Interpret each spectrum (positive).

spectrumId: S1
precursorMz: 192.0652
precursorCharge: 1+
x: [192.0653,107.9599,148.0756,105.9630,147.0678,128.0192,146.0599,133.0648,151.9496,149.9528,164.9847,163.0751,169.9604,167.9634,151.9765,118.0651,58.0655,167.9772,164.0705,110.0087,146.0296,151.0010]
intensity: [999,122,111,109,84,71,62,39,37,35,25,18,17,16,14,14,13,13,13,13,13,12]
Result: Precursor loses CO to 164.0705, CO2 to 148.0756, CH2O2 to 146.0599, C2H2O3 to 118.0651. Ion formula probably C10H10NO3+. May be an in-source fragment. Retention time: 2.6 min.

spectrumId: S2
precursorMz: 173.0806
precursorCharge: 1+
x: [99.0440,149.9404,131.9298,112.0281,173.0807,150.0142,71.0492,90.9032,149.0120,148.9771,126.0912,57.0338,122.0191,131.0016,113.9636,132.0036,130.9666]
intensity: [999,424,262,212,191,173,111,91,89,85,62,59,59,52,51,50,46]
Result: Ion formula probably C8H13O4+. This spectrum alone may not be enough to confirm it. Retention time: 2.5 min.
Possible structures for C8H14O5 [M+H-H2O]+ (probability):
2,3-dihydroxypropyl 5-oxopentanoate, O=CCCCC(=O)OCC(O)CO 14%
other 86%

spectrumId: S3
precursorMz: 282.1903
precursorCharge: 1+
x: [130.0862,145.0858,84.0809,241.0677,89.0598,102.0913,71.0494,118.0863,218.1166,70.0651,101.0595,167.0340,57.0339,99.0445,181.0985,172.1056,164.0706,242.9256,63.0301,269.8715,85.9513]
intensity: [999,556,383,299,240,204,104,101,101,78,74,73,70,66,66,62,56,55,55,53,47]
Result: Ion formula probably C12H28NO6+. This scan alone may not settle the call. Retention time: 2.5 min.

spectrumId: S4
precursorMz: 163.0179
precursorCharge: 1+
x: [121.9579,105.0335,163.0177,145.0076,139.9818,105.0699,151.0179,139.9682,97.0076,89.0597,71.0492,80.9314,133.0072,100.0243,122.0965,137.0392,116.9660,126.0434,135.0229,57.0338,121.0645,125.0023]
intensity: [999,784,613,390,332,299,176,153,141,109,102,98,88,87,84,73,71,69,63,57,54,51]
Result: Precursor loses H2O to 145.0076. Fragments with one fitting formula: 71.0492 C4H7O+, 57.0338 C3H5O+. Retention time: 2.5 min.

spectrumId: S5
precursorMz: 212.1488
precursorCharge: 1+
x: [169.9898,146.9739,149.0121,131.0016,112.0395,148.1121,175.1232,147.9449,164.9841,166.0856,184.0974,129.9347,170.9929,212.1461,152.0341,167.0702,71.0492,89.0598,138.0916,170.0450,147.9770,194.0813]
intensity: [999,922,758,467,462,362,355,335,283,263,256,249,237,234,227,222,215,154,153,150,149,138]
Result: Ion formula probably C8H22NO5+. This ion alone may not settle the call. Some main peaks are unassigned, so the spectrum may be mixed. Retention time: 2.6 min.

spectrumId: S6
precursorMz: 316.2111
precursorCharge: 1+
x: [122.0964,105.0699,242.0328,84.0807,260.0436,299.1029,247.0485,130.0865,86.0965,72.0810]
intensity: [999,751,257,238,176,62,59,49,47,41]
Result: Fragments with one fitting formula: 122.0964 C8H12N+, 105.0699 C8H9+, 84.0807 C5H10N+. Candidate ion formulas, none certain: C16H30NO5+ (69% of fragment height). Top candidate: [M+H]+ of C16H29NO5. Retention time: 2.6 min.

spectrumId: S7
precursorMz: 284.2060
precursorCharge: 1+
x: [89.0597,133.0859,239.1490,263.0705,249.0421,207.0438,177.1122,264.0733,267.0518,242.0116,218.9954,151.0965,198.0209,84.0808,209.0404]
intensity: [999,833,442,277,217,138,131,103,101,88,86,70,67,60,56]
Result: Precursor loses C2H7N to 239.1490. Likely formula C12H26O6 ([M+NH4]+, ion C12H30NO6+). This scan alone may not settle the call. Retention time: 2.6 min.
Possible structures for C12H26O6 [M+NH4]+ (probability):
3,6,9,12,15-Pentaoxaheptadecan-1-ol, CCOCCOCCOCCOCCOCCO 49%
other 51%

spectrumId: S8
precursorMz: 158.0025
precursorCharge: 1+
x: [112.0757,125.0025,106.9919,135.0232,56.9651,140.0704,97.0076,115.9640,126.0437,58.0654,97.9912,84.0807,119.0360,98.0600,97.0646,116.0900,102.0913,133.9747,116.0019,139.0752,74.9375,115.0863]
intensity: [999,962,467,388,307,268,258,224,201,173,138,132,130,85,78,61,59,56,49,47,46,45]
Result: No annotation. Retention time: 2.5 min.

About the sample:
Species: Elephas maximus
Acquired on: Q Exactive
Extract: 50% methanol
Material: feces
Method: LC-MS/MS, Q Exactive, DDA
Study: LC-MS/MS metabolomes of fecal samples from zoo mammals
